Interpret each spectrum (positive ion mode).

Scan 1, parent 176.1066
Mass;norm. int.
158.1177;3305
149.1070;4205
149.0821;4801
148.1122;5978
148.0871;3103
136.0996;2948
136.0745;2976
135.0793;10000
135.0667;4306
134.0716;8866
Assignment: Best ion formula, uncertain: C11H14NO+. This spectrum alone may not be enough to confirm it. Retention time: 0.3 min.

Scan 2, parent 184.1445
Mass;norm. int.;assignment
184.1445;10000;precursor
167.1544;2954;
167.1179;1577;C9H15N2O+ (loss of NH3)
139.1231;2489;C8H15N2+ (loss of CH3NO)
139.0869;703;C7H11N2O+ (loss of C2H7N)
126.0917;875;C7H12NO+ (loss of C2H6N2)
125.1076;1604;C7H13N2+ (loss of C2H5NO)
113.1077;854;C6H13N2+ (loss of C3H5NO)
111.0921;996;C6H11N2+ (loss of C3H7NO)
97.0766;704;C5H9N2+ (loss of C4H9NO)
Assignment: Ion C9H18N3O+, likely [M+H]+ of C9H17N3O; structure open. Retention time: 0.3 min.

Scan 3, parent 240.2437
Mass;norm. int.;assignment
240.2447;6211;precursor
222.1617;662;
195.1237;1602;
169.1710;604;C10H21N2+ (loss of C4H9N)
167.1545;4773;C10H19N2+ (loss of C4H11N)
126.1281;4424;C8H16N+ (loss of C6H14N2)
125.1080;607;C7H13N2+ (loss of C7H17N)
100.1126;10000;C6H14N+ (loss of C8H16N2)
96.0813;1981;C6H10N+ (loss of C8H20N2)
89.0606;588;
Assignment: Ion C14H30N3+, likely [M+H]+ of C14H29N3; structure open. Retention time: 0.3 min.

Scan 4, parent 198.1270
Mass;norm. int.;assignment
198.1266;2303;precursor
181.1697;875;
181.1327;533;
181.1009;734;
153.1387;942;
153.1024;347;
139.1232;391;
125.1077;379;
97.0768;328;
91.0548;10000;C7H7+ (loss of C7H9N)
Assignment: The ion is C14H16N+. Class: Benzene and substituted derivatives. This scan alone may not settle the call. Retention time: 0.4 min.

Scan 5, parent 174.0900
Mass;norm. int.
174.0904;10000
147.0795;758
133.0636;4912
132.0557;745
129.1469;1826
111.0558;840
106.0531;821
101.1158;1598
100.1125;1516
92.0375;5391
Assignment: Mass differences fit HCN to 147.0795. Fragments with one fitting formula: 132.0557 C7H6N3+. No formula scored well. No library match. Retention time: 0.4 min.

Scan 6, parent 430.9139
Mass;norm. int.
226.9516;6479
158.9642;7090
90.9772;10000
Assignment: Likely salt cluster ion: C6H6O12Na7+. Retention time: 0.4 min.

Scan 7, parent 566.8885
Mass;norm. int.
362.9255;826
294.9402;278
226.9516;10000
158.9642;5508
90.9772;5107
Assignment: Reads as inorganic or metal-containing ion. Retention time: 0.5 min.

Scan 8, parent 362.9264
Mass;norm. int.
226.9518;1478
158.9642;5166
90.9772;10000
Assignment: Likely salt cluster ion: C5H5O10Na6+. Retention time: 0.5 min.

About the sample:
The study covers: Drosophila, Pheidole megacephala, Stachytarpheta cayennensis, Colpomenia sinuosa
MS platform: Q Exactive
Method: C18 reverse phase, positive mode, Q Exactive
Material: insect
Latitude and longitude as deposited: 21.63 N, 158.05 W
Extract: methanol-water (4:1)
Study: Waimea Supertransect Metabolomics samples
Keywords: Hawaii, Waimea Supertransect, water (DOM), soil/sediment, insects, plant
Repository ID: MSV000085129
